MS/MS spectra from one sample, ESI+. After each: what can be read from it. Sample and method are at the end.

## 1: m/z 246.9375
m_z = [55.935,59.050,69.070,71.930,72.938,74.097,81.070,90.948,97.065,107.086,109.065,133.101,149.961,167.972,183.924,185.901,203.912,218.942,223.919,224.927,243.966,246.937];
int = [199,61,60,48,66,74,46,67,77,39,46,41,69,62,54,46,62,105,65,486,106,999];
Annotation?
Likely inorganic or metal-containing ion. Retention 0.8 min.

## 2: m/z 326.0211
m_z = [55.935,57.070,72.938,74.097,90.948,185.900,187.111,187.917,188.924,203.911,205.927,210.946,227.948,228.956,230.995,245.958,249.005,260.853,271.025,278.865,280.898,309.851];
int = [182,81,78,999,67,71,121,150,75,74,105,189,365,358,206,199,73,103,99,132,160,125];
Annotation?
Likely inorganic or metal-containing ion. Retention 0.8 min.

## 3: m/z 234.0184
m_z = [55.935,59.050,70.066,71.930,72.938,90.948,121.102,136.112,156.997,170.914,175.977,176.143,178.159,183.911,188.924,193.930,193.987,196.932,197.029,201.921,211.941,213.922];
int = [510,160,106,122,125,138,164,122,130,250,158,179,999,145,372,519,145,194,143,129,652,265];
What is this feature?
Reads as iron adduct ion (FeC8H13NO2Na+). Retention 0.8 min.

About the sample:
Source given for the study: environmental samples
Mass spectrometer: Q Exactive HF
Study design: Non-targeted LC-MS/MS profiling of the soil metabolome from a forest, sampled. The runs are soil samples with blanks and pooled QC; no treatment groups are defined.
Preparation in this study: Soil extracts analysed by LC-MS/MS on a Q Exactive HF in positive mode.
Material: forest soil
Method: positive mode LC-MS/MS, Q Exactive HF
Setting: forest
Project: Tuebingen Forest Soil Meta-Metabolome
